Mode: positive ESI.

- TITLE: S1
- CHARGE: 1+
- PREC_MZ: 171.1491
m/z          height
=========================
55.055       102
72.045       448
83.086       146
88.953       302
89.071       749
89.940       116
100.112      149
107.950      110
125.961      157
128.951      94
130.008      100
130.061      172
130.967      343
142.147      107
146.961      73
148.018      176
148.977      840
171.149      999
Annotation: Ion formula probably C9H19N2O+. Retention time: 2.4 min.

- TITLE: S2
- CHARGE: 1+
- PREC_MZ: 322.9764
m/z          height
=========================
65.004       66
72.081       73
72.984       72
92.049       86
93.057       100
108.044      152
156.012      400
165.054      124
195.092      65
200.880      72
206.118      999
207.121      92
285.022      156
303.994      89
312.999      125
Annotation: Ion formula C10H9ClKN4O2S+; adduct and structure open. This ion alone may not settle the call. Some main peaks are unassigned, so the spectrum may be mixed. Retention time: 2.5 min.

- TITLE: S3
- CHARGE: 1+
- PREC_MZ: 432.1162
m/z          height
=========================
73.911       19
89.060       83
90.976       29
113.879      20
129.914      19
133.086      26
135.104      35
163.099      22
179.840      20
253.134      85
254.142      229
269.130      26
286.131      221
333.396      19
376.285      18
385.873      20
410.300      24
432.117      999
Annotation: Fragments with one fitting formula: 89.060 C4H9O2+. Often a marker: 89.060 (polyethylene glycol unit); isomers are possible. Ranked ion formulas (unconfirmed): C16H23N3O9P+, score 0.08. Retention time: 2.5 min.

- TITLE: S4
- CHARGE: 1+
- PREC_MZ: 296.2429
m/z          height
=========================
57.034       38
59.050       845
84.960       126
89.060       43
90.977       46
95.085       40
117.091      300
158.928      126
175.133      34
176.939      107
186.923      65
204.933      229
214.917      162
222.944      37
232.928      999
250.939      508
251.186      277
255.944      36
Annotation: Ion formula probably C14H34NO5+. Some main peaks are unassigned, so the spectrum may be mixed. Retention time: 2.5 min.

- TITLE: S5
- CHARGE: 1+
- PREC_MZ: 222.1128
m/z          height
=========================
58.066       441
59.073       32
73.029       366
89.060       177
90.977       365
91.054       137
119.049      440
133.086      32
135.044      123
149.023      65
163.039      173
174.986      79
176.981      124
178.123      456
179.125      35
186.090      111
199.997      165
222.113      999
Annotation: Ion formula probably C12H16NO3+. Retention time: 2.6 min.
Assigned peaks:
- m/z 222.113 C12H16NO3+ (precursor)
- m/z 178.123 C11H16NO+ (loss of CO2)
- m/z 163.039 C9H7O3+ (loss of C3H9N)
- m/z 149.023 C8H5O3+ (loss of C4H11N)
- m/z 135.044 C8H7O2+ (loss of C4H9NO)
- m/z 119.049 C8H7O+
- m/z 91.054 C7H7+
- m/z 73.029 C3H5O2+
- m/z 58.066 C3H8N+

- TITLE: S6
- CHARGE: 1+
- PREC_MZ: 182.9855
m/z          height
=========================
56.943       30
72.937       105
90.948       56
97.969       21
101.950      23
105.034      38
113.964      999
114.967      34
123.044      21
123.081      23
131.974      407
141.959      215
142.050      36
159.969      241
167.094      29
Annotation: Likely inorganic or metal-containing ion. Retention time: 2.6 min.

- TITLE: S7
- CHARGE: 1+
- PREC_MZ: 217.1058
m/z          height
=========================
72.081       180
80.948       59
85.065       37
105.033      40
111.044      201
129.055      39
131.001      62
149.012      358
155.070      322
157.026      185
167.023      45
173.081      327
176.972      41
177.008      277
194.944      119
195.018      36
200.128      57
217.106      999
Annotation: Ion formula probably C10H17O5+. This spectrum alone may not be enough to confirm it. Retention time: 2.6 min.

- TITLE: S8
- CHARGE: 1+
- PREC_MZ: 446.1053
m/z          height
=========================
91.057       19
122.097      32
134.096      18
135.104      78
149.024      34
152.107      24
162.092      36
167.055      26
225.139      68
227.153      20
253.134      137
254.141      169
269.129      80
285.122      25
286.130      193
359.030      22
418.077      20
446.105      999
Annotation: Fragments with one fitting formula: 134.096 C9H12N+, 122.097 C8H12N+. Ranked ion formulas (unconfirmed): C17H24N3O7S2+, score 0.10. Retention time: 2.6 min.

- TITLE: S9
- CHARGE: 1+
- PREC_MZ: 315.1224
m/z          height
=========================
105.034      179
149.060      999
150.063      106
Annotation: Likely Diethylene glycol dibenzoate, O=C(OCCOCCOC(=O)c1ccccc1)c1ccccc1 (C18H18O5, [M+H]+). Retention time: 2.6 min.
Assigned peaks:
- m/z 149.060 C9H9O2+ (*CCOC(=O)c1ccccc1)
- m/z 105.034 C7H5O+ benzoyl
Chance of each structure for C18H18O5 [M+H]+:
- Diethylene glycol dibenzoate, O=C(OCCOCCOC(=O)c1ccccc1)c1ccccc1: 0.84
- not listed: 0.16

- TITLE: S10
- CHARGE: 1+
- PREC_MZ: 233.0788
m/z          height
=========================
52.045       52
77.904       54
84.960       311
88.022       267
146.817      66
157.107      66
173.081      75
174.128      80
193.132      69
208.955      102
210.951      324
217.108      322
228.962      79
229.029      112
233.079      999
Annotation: Likely inorganic or metal-containing ion. This scan alone may not settle the call. Retention time: 2.6 min.

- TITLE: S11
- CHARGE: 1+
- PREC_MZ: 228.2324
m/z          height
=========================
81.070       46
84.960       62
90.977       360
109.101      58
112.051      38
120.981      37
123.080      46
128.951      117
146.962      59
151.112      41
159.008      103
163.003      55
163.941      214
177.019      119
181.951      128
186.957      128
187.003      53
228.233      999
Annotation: Ion formula probably C14H30NO+. This spectrum alone may not be enough to confirm it. Some main peaks are unassigned, so the spectrum may be mixed. Retention time: 2.6 min.

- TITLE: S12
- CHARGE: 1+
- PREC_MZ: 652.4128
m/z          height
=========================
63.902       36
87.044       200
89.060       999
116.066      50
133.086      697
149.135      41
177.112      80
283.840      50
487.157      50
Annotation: Likely HO-PEG14-OH, OCCOCCOCCOCCOCCOCCOCCOCCOCCOCCOCCOCCOCCOCCO (C28H58O15, [M+NH4]+). Likely class: Organooxygen compounds. Retention time: 2.7 min.
Assigned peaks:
- m/z 177.112 C8H17O4+ (*CCOCCOCCOCCO)
- m/z 133.086 C6H13O3+ (*CCOCCOCCO)
- m/z 89.060 C4H9O2+ (*CCOCCO)
- m/z 87.044 C4H7O2+
Chance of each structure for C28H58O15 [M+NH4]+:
- HO-PEG14-OH, OCCOCCOCCOCCOCCOCCOCCOCCOCCOCCOCCOCCOCCOCCO: 0.85
- not listed: 0.15

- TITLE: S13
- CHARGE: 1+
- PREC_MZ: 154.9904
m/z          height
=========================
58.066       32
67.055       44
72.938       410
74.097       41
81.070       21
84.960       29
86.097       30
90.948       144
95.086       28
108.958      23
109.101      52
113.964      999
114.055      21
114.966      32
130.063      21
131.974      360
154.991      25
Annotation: Likely inorganic or metal-containing ion. Retention time: 2.7 min.

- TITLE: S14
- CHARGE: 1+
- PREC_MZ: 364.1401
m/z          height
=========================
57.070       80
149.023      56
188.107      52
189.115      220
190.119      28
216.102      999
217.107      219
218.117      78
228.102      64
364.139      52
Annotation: Ranked ion formulas (unconfirmed): C18H22NO7+, score 0.62. If C18H22NO7+: fragment formulas: 228.102 C14H14NO2+, 218.117 C13H16NO2+, 216.102 C13H14NO2+, 188.107 C12H14NO+, 149.023 C8H5O3+, 57.070 C4H9+. Retention time: 2.7 min.

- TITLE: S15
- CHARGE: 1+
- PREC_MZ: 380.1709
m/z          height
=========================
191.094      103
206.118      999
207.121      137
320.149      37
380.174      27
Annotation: Likely formula C19H25NO7 ([M+H]+, ion C19H26NO7+). Retention time: 2.7 min.
Assigned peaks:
- m/z 380.174 C19H26NO7+ (precursor)
- m/z 206.118 C12H16NO2+
- m/z 191.094 C11H13NO2+•

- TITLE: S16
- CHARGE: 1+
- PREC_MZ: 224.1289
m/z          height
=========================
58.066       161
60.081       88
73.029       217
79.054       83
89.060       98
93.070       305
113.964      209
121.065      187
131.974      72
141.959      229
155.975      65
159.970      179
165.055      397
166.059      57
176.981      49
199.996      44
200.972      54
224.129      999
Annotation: Ion formula probably C12H18NO3+. Retention time: 2.7 min.
Assigned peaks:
- m/z 224.129 C12H18NO3+ (precursor)
- m/z 165.055 C9H9O3+ (loss of C3H9N)
- m/z 121.065 C8H9O+
- m/z 93.070 C7H9+
- m/z 79.054 C6H7+
- m/z 73.029 C3H5O2+
- m/z 60.081 C3H10N+
- m/z 58.066 C3H8N+

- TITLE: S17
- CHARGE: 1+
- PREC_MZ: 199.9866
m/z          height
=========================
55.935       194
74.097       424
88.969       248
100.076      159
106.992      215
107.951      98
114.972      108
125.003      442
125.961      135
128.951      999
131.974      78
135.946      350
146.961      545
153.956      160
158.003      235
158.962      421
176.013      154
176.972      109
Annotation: Likely inorganic or metal-containing ion. Retention time: 2.7 min.

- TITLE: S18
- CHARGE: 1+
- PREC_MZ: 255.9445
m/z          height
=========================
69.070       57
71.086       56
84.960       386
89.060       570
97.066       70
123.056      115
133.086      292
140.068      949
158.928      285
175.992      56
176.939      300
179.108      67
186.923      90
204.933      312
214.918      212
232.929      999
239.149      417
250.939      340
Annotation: Likely inorganic or metal-containing ion. This scan alone may not settle the call. Retention time: 2.8 min.

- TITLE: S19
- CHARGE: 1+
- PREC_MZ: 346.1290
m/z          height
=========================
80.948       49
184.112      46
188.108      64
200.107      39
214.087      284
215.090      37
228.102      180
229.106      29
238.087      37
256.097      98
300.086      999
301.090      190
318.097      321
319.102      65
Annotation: Likely formula C18H19NO6 ([M+H]+, ion C18H20NO6+). This scan alone may not settle the call. Retention time: 2.8 min.
Assigned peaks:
- m/z 318.097 C16H16NO6+ (loss of C2H4)
- m/z 300.086 C16H14NO5+ (loss of C2H6O)
- m/z 256.097 C15H14NO3+ (loss of C3H6O3)
- m/z 228.102 C14H14NO2+
- m/z 214.087 C13H12NO2+
- m/z 188.108 C12H14NO+
- m/z 184.112 C13H14N+

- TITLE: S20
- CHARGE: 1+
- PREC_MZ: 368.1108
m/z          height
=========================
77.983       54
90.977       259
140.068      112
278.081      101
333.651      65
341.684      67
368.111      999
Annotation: Ion formula probably C18H19NNaO6+. This scan alone may not settle the call. Retention time: 2.8 min.

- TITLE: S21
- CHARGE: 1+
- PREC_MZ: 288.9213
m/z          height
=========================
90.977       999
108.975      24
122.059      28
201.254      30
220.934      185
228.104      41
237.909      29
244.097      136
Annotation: Likely inorganic or metal-containing ion. Retention time: 2.8 min.

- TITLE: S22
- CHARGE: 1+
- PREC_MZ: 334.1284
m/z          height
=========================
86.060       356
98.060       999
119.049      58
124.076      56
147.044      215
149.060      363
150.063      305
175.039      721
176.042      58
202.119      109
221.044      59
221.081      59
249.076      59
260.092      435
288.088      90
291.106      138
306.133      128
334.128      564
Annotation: Likely formula C17H19NO6 ([M+H]+, ion C17H20NO6+). Retention time: 2.8 min.
Assigned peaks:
- m/z 334.128 C17H20NO6+ (precursor)
- m/z 306.133 C16H20NO5+ (loss of CO)
- m/z 288.088 C15H14NO5+ (loss of C2H6O)
- m/z 260.092 C14H14NO4+ (loss of C3H6O2)
- m/z 249.076 C13H13O5+ (loss of C4H7NO)
- m/z 221.081 C12H13O4+
- m/z 221.044 C11H9O5+
- m/z 175.039 C10H7O3+
- m/z 149.060 C9H9O2+
- m/z 147.044 C9H7O2+
- m/z 124.076 C7H10NO+
- m/z 119.049 C8H7O+
- m/z 98.060 C5H8NO+
- m/z 86.060 C4H8NO+

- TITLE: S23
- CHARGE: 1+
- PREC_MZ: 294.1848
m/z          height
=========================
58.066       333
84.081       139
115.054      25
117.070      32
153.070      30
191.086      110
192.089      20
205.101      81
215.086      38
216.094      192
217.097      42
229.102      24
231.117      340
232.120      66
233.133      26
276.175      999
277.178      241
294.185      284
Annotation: Likely E-10-Hydroxyamitriptyline, CN(C)CCC=C1c2ccccc2CC(O)c2ccccc21 (C20H23NO, [M+H]+). Retention time: 2.8 min.
Assigned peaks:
- m/z 294.185 C20H24NO+ (precursor)
- m/z 276.175 C20H22N+ (loss of H2O)
- m/z 231.117 C18H15+ (loss of C2H9NO)
- m/z 216.094 C17H12+•
- m/z 205.101 C16H13+ (loss of C4H11NO)
- m/z 191.086 C15H11+
- m/z 84.081 C5H10N+
- m/z 58.066 C3H8N+ dimethyliminium
Chance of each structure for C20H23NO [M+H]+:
- E-10-Hydroxyamitriptyline, CN(C)CCC=C1c2ccccc2CC(O)c2ccccc21: 0.73
- CN(C)CCCC1(O)c2ccccc2C=Cc2ccccc21: 0.05
- not listed: 0.22

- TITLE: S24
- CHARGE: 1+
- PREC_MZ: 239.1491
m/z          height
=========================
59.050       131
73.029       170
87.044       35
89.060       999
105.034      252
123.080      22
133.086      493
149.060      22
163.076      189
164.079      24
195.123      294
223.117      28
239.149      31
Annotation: Likely pentaethylene glycol, OCCOCCOCCOCCOCCO (C10H22O6, [M+H]+). Likely class: Organooxygen compounds. Retention time: 2.8 min.
Assigned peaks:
- m/z 239.149 C10H23O6+ (precursor)
- m/z 195.123 C8H19O5+ (loss of C2H4O)
- m/z 133.086 C6H13O3+ (*CCOCCOCCO)
- m/z 105.034 C7H5O+
- m/z 89.060 C4H9O2+ (*CCOCCO)
- m/z 73.029 C3H5O2+
- m/z 59.050 C3H7O+
Chance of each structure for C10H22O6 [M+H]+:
- pentaethylene glycol, OCCOCCOCCOCCOCCO: 0.84
- not listed: 0.16

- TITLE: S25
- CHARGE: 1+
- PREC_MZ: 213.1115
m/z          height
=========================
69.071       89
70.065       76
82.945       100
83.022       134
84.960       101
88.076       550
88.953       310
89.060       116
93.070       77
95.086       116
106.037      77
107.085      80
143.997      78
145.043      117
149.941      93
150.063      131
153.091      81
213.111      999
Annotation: Neutral losses: C2H4O2 to 153.091. Fragments with one fitting formula: 107.085 C8H11+, 95.086 C7H11+, 93.070 C7H9+, 89.060 C4H9O2+, 88.076 C4H10NO+, 70.065 C4H8N+, 69.071 C5H9+. Often a marker: 89.060 (polyethylene glycol unit); isomers are possible. Retention time: 2.8 min.

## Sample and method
Organism: Mus musculus
Instrument: Q Exactive
Strain: C57BL/6N
Method: C18 UHPLC, Q Exactive, positive mode
Run type: standard
Material: feces
Study: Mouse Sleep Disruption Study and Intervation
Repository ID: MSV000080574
